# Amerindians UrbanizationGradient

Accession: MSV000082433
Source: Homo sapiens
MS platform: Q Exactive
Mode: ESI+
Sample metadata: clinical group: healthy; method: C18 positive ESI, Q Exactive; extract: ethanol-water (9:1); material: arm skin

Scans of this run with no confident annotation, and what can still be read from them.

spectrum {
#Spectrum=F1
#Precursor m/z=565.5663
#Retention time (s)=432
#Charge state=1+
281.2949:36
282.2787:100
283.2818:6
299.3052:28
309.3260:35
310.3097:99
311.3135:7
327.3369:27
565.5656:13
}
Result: Likely N-[2-(hexadecanoylamino)ethyl]octadecanamide, CCCCCCCCCCCCCCCCCC(=O)NCCNC(=O)CCCCCCCCCCCCCCC or a close isomer (C36H72N2O2, [M+H]+). Likely class: Fatty Acyls.
Possible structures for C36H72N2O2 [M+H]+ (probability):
0.73 N-[2-(hexadecanoylamino)ethyl]octadecanamide, CCCCCCCCCCCCCCCCCC(=O)NCCNC(=O)CCCCCCCCCCCCCCC
0.27 other
Peak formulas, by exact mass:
m/z 281.2949 C18H37N2+
m/z 282.2787 C18H36NO+
m/z 299.3052 C18H39N2O+
m/z 309.3260 C20H41N2+
m/z 310.3097 C20H40NO+
m/z 327.3369 C20H43N2O+
m/z 565.5656 C36H73N2O2+ precursor

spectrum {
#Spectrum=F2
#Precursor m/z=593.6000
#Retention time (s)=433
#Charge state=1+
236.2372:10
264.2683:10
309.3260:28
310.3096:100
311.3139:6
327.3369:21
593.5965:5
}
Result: Likely CCCCCCCCCCCCCCCCCC(=O)NCCNC(=O)CCCCCCCCCCCCCCCCC or a close isomer (C38H76N2O2, [M+H]+). Likely class: Fatty Acyls.
Possible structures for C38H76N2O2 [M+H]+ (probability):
0.75 CCCCCCCCCCCCCCCCCC(=O)NCCNC(=O)CCCCCCCCCCCCCCCCC
0.25 other
Peak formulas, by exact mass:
m/z 236.2372 C16H30N+
m/z 264.2683 C18H34N+
m/z 309.3260 C20H41N2+
m/z 310.3096 C20H40NO+
m/z 327.3369 C20H43N2O+
m/z 593.5965 C38H77N2O2+ precursor

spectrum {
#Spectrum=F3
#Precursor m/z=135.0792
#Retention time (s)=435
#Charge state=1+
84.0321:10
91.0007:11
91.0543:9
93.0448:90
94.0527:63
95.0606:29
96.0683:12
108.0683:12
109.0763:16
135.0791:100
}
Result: Neutral losses: HCN to 108.0683. Low-mass fragments fit 95.0606 C5H7N2+, 93.0448 C5H5N2+, 91.0543 C7H7+.

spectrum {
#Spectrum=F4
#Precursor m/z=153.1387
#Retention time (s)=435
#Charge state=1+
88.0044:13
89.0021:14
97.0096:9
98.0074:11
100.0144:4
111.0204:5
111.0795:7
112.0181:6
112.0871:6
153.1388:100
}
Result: Tentative composition C9H17N2+. Another ion of the same compound would help confirm this.

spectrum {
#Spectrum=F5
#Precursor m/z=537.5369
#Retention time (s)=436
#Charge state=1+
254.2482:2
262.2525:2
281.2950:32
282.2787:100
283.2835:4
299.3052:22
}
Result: [M+H]+ of C34H68N2O2; a weak lead is N-[2-(hexadecanoylamino)ethyl]hexadecanamide, CCCCCCCCCCCCCCCC(=O)NCCNC(=O)CCCCCCCCCCCCCCC or something close to it. Likely class: Fatty Acyls.
Possible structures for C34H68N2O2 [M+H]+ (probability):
0.68 N-[2-(hexadecanoylamino)ethyl]hexadecanamide, CCCCCCCCCCCCCCCC(=O)NCCNC(=O)CCCCCCCCCCCCCCC
0.32 other
Peak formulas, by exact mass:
m/z 281.2950 C18H37N2+
m/z 282.2787 C18H36NO+
m/z 299.3052 C18H39N2O+

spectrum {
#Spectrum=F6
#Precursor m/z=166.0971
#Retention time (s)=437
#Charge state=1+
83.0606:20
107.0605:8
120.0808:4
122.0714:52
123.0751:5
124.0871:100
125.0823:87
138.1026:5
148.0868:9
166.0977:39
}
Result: Likely formula C8H11N3O ([M+H]+, ion C8H12N3O+).
Possible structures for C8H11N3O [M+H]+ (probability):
0.05 N-[(2-methylpyrimidin-4-yl)methyl]acetamide, CC(=O)NCc1ccnc(C)n1
0.05 CC(=O)Cc1cnc(C)nc1N (in silico)
0.03 Cc1ncc(CCC=O)c(N)n1 (in silico)
0.87 other
Peak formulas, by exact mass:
m/z 83.0606 C4H7N2+
m/z 107.0605 C6H7N2+
m/z 122.0714 C6H8N3+
m/z 124.0871 C6H10N3+
m/z 138.1026 C7H12N3+
m/z 148.0868 C8H10N3+
m/z 166.0977 C8H12N3O+ precursor

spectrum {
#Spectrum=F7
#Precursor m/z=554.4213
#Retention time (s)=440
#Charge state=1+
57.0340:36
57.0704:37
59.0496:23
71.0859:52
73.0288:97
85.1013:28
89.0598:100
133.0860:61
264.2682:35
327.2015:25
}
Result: Low-mass fragments fit 89.0598 C4H9O2+, 85.1013 C6H13+, 73.0288 C3H5O2+, 71.0859 C5H11+, 59.0496 C3H7O+, 57.0704 C4H9+, 57.0340 C3H5O+. Possible markers: 89.0598 (polyethylene glycol unit).

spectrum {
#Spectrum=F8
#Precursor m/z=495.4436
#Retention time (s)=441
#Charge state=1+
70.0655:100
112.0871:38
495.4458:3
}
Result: Low-mass fragments fit 112.0871 C5H10N3+, 70.0655 C4H8N+. Possible markers: 70.0655 (proline immonium).

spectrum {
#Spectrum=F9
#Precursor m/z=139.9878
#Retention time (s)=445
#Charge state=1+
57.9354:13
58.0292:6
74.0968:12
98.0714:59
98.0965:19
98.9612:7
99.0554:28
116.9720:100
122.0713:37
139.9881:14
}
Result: Reads as nickel adduct ion (NiC4H6N2+).

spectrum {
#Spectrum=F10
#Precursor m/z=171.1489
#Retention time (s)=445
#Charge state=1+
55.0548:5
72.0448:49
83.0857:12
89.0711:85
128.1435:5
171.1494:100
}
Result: Likely formula C9H18N2O ([M+H]+, ion C9H19N2O+).
Possible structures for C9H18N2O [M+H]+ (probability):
0.28 3-Cyclohexyl-1,1-dimethylurea, CN(C)C(=O)NC1CCCCC1
0.72 other
Peak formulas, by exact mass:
m/z 55.0548 C4H7+
m/z 72.0448 C3H6NO+
m/z 83.0857 C6H11+
m/z 89.0711 C3H9N2O+
m/z 128.1435 C8H18N+
m/z 171.1494 C9H19N2O+ precursor

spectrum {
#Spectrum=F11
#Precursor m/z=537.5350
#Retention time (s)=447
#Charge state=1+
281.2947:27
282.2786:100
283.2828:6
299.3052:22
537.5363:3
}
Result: [M+H]+ of C34H68N2O2; a weak lead is N-[2-(hexadecanoylamino)ethyl]hexadecanamide, CCCCCCCCCCCCCCCC(=O)NCCNC(=O)CCCCCCCCCCCCCCC or something close to it. Likely class: Fatty Acyls.
Possible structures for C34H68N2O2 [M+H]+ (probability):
0.68 N-[2-(hexadecanoylamino)ethyl]hexadecanamide, CCCCCCCCCCCCCCCC(=O)NCCNC(=O)CCCCCCCCCCCCCCC
0.32 other
Peak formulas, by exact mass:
m/z 281.2947 C18H37N2+
m/z 282.2786 C18H36NO+
m/z 299.3052 C18H39N2O+
m/z 537.5363 C34H69N2O2+ precursor

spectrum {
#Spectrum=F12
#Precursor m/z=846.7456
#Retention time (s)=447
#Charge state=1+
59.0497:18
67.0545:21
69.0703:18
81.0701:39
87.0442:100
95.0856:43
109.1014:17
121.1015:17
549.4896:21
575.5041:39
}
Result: Low-mass fragments fit 109.1014 C8H13+, 95.0856 C7H11+, 87.0442 C4H7O2+, 81.0701 C6H9+, 69.0703 C5H9+, 67.0545 C5H7+, 59.0497 C3H7O+.

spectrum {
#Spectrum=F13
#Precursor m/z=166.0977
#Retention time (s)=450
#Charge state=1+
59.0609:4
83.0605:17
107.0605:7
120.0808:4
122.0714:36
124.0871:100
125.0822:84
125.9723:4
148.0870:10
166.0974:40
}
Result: Likely formula C8H11N3O ([M+H]+, ion C8H12N3O+).
Possible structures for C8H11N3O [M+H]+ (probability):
0.05 N-[(2-methylpyrimidin-4-yl)methyl]acetamide, CC(=O)NCc1ccnc(C)n1
0.05 CC(=O)Cc1cnc(C)nc1N (in silico)
0.03 Cc1ncc(CCC=O)c(N)n1 (in silico)
0.87 other
Peak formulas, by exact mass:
m/z 59.0609 C2H7N2+
m/z 83.0605 C4H7N2+
m/z 107.0605 C6H7N2+
m/z 122.0714 C6H8N3+
m/z 124.0871 C6H10N3+
m/z 148.0870 C8H10N3+
m/z 166.0974 C8H12N3O+ precursor

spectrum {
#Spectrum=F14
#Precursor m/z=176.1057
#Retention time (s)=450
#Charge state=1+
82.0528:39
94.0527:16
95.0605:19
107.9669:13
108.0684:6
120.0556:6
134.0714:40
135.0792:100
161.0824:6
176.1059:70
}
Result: Low-mass fragments fit 161.0824 C8H9N4+, 134.0714 C7H8N3+, 120.0556 C6H6N3+.

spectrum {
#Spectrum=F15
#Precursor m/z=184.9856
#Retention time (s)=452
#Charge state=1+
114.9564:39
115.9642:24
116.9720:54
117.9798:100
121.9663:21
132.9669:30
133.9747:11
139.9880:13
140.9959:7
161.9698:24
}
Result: Likely inorganic or metal-containing ion.

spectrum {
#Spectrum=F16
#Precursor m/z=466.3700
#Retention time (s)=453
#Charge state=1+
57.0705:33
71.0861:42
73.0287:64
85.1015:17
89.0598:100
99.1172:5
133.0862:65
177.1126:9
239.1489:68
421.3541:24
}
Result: Low-mass fragments fit 99.1172 C7H15+, 89.0598 C4H9O2+, 85.1015 C6H13+, 73.0287 C3H5O2+, 71.0861 C5H11+, 57.0705 C4H9+. Possible markers: 89.0598 (polyethylene glycol unit).

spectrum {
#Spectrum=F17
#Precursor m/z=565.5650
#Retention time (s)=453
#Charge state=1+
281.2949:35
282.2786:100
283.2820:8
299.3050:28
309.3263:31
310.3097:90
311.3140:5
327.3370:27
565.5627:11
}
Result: Likely N-[2-(hexadecanoylamino)ethyl]octadecanamide, CCCCCCCCCCCCCCCCCC(=O)NCCNC(=O)CCCCCCCCCCCCCCC or a close isomer (C36H72N2O2, [M+H]+). Likely class: Fatty Acyls.
Possible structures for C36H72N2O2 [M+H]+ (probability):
0.73 N-[2-(hexadecanoylamino)ethyl]octadecanamide, CCCCCCCCCCCCCCCCCC(=O)NCCNC(=O)CCCCCCCCCCCCCCC
0.27 other
Peak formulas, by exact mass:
m/z 281.2949 C18H37N2+
m/z 282.2786 C18H36NO+
m/z 299.3050 C18H39N2O+
m/z 309.3263 C20H41N2+
m/z 310.3097 C20H40NO+
m/z 327.3370 C20H43N2O+
m/z 565.5627 C36H73N2O2+ precursor

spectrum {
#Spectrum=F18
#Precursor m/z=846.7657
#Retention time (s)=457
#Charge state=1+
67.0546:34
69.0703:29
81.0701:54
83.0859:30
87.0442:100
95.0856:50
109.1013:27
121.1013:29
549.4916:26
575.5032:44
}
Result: Low-mass fragments fit 109.1013 C8H13+, 95.0856 C7H11+, 87.0442 C4H7O2+, 83.0859 C6H11+, 81.0701 C6H9+, 69.0703 C5H9+, 67.0546 C5H7+.

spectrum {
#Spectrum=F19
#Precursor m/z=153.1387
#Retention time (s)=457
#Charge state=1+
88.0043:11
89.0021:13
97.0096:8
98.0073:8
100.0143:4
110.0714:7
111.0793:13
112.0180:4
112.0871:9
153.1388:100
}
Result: The ion is C9H17N2+. This scan alone may not settle the call.

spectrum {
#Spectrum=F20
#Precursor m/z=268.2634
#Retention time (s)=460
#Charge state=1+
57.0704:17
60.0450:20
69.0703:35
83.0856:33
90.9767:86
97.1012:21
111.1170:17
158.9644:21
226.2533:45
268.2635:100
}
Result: Tentative composition C17H34NO+.
Possible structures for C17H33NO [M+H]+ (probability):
0.37 N-[(E)-pentadec-2-enyl]acetamide, CCCCCCCCCCCCC=CCNC(C)=O
0.63 other
Peak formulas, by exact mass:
m/z 57.0704 C4H9+
m/z 60.0450 C2H6NO+
m/z 69.0703 C5H9+
m/z 83.0856 C6H11+
m/z 97.1012 C7H13+
m/z 111.1170 C8H15+
m/z 226.2533 C15H32N+
m/z 268.2635 C17H34NO+ precursor

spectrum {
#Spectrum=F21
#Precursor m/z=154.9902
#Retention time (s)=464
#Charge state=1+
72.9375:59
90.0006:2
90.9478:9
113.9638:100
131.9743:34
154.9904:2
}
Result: Likely inorganic or metal-containing ion.

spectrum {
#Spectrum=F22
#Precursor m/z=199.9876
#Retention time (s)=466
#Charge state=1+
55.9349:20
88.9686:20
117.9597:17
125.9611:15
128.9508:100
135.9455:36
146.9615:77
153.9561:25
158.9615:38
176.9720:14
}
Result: Likely inorganic or metal-containing ion.

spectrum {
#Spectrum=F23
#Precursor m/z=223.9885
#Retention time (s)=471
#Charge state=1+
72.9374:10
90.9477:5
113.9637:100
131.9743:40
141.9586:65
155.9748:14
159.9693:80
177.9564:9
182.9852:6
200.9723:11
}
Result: Likely inorganic or metal-containing ion.

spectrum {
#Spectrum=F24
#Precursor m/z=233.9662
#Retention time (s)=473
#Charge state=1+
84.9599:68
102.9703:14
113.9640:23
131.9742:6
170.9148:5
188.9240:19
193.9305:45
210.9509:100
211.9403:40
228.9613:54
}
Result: Likely inorganic or metal-containing ion.

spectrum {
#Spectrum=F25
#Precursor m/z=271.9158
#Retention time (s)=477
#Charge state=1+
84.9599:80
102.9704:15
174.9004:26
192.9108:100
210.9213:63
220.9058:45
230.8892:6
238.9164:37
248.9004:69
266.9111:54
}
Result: Likely inorganic or metal-containing ion.

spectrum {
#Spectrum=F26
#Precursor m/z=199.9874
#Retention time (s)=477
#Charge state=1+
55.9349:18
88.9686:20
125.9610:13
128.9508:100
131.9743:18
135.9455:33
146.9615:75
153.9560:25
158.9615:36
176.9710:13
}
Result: Likely inorganic or metal-containing ion.

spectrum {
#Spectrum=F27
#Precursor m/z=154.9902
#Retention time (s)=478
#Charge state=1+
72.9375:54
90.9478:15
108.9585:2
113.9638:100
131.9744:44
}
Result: Likely inorganic or metal-containing ion.

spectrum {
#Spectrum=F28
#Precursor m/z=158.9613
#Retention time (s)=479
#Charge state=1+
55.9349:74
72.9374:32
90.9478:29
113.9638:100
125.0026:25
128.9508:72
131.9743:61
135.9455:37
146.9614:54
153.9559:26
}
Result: Likely inorganic or metal-containing ion.

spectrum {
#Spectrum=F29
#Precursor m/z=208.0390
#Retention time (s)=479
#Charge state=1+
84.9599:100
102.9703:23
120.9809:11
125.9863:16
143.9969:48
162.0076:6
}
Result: Reads as calcium adduct ion (CaC7H10N3O2+).

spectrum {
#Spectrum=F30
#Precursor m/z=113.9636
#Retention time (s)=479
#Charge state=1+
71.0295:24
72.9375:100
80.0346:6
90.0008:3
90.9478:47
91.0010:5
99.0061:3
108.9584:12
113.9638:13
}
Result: Reads as iron adduct ion (FeC2H4NO+).

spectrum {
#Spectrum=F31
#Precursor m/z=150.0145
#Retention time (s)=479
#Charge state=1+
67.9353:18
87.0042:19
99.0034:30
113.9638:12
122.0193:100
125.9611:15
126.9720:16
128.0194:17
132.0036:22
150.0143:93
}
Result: Reads as magnesium adduct ion (MgC4H7O3Na+).

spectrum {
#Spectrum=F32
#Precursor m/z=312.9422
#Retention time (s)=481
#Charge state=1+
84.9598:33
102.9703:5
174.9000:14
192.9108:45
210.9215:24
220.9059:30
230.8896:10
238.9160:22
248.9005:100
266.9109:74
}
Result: Likely inorganic or metal-containing ion.

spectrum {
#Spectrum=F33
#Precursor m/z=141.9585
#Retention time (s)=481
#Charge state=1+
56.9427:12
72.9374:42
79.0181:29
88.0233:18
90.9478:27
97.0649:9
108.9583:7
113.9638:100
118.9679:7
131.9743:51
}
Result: Likely inorganic or metal-containing ion.

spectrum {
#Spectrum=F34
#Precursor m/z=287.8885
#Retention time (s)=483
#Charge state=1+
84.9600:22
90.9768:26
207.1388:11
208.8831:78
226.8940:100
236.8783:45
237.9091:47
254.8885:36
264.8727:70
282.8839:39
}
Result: Likely inorganic or metal-containing ion.
